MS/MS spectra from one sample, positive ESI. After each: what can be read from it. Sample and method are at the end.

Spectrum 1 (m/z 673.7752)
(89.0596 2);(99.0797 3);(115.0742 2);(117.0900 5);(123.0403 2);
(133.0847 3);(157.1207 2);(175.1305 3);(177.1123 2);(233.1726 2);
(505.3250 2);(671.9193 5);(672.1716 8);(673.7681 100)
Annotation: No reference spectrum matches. No confident formula. By mass alone: 89.0596 C4H9O2+. Often a marker: 89.0596 (polyethylene glycol unit); isomers are possible. It comes off at 560 s.

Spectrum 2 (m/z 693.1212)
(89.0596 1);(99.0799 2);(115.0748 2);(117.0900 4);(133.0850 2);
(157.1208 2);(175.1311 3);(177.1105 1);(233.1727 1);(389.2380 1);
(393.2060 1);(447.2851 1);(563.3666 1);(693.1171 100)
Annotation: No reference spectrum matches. No confident formula. By mass alone: 89.0596 C4H9O2+. Often a marker: 89.0596 (polyethylene glycol unit); isomers are possible. It comes off at 571 s.

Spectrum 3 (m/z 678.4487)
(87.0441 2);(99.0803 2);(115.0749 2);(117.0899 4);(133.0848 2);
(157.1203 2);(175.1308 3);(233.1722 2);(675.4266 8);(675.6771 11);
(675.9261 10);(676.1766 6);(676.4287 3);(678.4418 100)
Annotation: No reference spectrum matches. No confident formula. By mass alone: 87.0441 C4H7O2+. It comes off at 571 s.

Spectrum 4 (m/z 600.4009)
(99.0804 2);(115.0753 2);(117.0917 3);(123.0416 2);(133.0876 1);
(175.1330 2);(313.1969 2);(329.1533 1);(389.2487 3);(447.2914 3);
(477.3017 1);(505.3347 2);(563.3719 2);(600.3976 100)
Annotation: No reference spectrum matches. No confident formula. By mass alone: 133.0876 C6H13O3+. Often a marker: 133.0876 (polyethylene glycol unit); isomers are possible. It comes off at 573 s.

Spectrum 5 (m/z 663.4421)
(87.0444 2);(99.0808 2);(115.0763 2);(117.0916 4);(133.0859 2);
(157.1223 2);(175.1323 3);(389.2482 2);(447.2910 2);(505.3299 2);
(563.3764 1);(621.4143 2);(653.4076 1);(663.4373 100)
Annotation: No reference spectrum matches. No confident formula. By mass alone: 115.0763 C6H11O2+, 87.0444 C4H7O2+. It comes off at 575 s.

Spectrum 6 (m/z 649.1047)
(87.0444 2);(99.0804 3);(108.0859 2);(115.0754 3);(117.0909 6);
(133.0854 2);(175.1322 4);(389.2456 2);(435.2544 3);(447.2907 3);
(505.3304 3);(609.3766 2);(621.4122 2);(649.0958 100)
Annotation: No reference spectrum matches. No confident formula. By mass alone: 87.0444 C4H7O2+. It comes off at 576 s.

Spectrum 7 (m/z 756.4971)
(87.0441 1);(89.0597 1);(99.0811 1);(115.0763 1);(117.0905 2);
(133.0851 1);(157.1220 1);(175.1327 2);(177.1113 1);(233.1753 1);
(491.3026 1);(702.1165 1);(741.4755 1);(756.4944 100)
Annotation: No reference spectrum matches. No confident formula. By mass alone: 115.0763 C6H11O2+, 89.0597 C4H9O2+, 87.0441 C4H7O2+. Often a marker: 89.0597 (polyethylene glycol unit); isomers are possible. It comes off at 577 s.

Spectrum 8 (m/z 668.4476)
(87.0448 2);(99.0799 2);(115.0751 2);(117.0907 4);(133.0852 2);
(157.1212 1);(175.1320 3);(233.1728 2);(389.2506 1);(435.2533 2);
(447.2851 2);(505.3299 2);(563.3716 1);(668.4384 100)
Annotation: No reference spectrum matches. No confident formula. By mass alone: 87.0448 C4H7O2+. It comes off at 585 s.

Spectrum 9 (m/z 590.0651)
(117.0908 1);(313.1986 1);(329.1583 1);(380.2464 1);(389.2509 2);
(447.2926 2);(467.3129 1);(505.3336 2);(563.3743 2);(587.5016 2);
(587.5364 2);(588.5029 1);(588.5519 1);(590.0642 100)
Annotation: Likely inorganic or metal-containing ion. A better scan would help confirm this. Confidence 0.78. It comes off at 591 s.

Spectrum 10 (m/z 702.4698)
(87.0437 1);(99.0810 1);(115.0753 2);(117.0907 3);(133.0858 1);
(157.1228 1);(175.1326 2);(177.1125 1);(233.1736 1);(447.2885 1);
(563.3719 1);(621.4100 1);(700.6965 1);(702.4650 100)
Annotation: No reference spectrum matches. No confident formula. By mass alone: 87.0437 C4H7O2+. It comes off at 594 s.

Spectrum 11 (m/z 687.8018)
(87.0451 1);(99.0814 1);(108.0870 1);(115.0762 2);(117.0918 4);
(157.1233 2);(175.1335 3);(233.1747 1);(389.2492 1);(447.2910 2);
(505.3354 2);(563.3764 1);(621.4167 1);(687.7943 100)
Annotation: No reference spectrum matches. No confident formula. By mass alone: 99.0814 C6H11O+, 87.0451 C4H7O2+. It comes off at 596 s.

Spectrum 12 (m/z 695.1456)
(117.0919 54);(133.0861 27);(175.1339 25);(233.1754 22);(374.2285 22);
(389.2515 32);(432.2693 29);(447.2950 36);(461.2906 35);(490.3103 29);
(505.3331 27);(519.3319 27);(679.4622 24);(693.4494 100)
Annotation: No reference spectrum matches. No confident formula. It comes off at 597 s.

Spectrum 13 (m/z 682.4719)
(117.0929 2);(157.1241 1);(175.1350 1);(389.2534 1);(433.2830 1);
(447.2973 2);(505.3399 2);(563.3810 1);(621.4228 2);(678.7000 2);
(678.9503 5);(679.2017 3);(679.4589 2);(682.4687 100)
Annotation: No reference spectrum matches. No confident formula. By mass alone: 157.1241 C9H17O2+. It comes off at 628 s.

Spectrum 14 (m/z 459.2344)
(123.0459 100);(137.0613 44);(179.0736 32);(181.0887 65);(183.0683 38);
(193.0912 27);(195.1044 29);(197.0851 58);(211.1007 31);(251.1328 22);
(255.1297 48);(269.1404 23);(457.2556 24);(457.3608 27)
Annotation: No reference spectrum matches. No confident formula. By mass alone: 137.0613 C8H9O2+. It comes off at 717 s.

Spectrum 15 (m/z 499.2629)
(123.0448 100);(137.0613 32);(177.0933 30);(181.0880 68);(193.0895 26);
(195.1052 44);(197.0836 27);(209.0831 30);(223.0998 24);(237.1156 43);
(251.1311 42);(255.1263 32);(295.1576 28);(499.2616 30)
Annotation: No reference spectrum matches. No confident formula. By mass alone: 137.0613 C8H9O2+. It comes off at 721 s.

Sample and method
Sample origin: Mus musculus
MS platform: maXis
Preparation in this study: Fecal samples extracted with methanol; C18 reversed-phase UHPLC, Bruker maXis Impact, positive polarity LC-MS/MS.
Extract: methanol
Method: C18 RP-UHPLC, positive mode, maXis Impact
Material: feces
Title: SEED Mouse Fecal
